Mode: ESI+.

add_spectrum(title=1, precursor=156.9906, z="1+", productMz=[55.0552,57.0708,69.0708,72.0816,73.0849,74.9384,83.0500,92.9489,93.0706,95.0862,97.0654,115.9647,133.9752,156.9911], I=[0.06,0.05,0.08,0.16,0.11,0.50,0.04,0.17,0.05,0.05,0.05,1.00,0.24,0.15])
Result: Reads as inorganic or metal-containing ion. Observed at 2.6 min.

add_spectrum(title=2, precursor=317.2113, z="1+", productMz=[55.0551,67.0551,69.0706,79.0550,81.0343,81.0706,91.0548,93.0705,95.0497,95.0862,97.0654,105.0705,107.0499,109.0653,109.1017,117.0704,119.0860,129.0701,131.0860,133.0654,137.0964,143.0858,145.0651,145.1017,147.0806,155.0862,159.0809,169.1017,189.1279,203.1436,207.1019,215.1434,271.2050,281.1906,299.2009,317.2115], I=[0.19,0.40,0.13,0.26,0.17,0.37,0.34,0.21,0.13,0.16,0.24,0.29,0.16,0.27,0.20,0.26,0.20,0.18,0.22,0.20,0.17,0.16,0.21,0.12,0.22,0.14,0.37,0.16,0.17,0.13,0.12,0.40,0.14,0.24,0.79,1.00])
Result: Ion formula C20H29O3+; adduct and structure open. Observed at 2.8 min.
Peaks:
  55.0551 = C4H7+
  67.0551 = C5H7+
  69.0706 = C5H9+
  79.0550 = C6H7+
  81.0343 = C5H5O+
  81.0706 = C6H9+
  91.0548 = C7H7+
  93.0705 = C7H9+
  95.0497 = C6H7O+
  95.0862 = C7H11+
  97.0654 = C6H9O+
  105.0705 = C8H9+
  107.0499 = C7H7O+
  109.0653 = C7H9O+
  109.1017 = C8H13+
  117.0704 = C9H9+
  119.0860 = C9H11+
  129.0701 = C10H9+
  131.0860 = C10H11+
  133.0654 = C9H9O+
  137.0964 = C9H13O+
  143.0858 = C11H11+
  145.0651 = C10H9O+
  145.1017 = C11H13+
  147.0806 = C10H11O+
  155.0862 = C12H11+
  159.0809 = C11H11O+
  169.1017 = C13H13+
  189.1279 = C13H17O+
  203.1436 = C14H19O+
  207.1019 = C12H15O3+
  215.1434 = C15H19O+
  281.1906 = C20H25O+
  317.2115 = precursor
Structure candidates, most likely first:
  prostaglandin J2, CCCCCC(O)C=CC1=C(C=CCCCCC(=O)O)CCC1=O as [M+H-H2O]+: 0.11
  CCCCC=CC=CC1=C(C=CCCCCC(=O)O)CCC1=O as [M+H]+: 0.09
  other: 0.80

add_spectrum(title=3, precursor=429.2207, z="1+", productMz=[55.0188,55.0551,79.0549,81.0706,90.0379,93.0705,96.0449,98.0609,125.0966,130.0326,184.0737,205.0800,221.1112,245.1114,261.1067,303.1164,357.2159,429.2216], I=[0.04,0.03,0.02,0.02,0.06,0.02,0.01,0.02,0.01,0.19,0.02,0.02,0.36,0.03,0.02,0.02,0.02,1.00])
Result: Formula candidates: C24H33N2O3S+ (score 0.69, explains 88%). The first would be C24H32N2O3S as [M+H]+. If C24H33N2O3S+: fragments: 261.1067 C14H17N2OS+, 245.1114 C14H17N2S+, 221.1112 C12H17N2S+, 205.0800 C11H13N2S+, 130.0326 C5H8NOS+, 125.0966 C8H13O+, 98.0609 C5H8NO+, 96.0449 C5H6NO+, 93.0705 C7H9+, 90.0379 C3H8NS+, 81.0706 C6H9+, 79.0549 C6H7+, 55.0551 C4H7+, 55.0188 C3H3O+. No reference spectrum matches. Observed at 2.8 min.

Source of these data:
Source: Mus musculus
Instrument: Q Exactive Plus
Extract: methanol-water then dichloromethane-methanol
Latitude and longitude as deposited: 35.19 N, 97.44 W
Health: influenza
Material: lung tissue
Treatment: influenza A virus infection
Method: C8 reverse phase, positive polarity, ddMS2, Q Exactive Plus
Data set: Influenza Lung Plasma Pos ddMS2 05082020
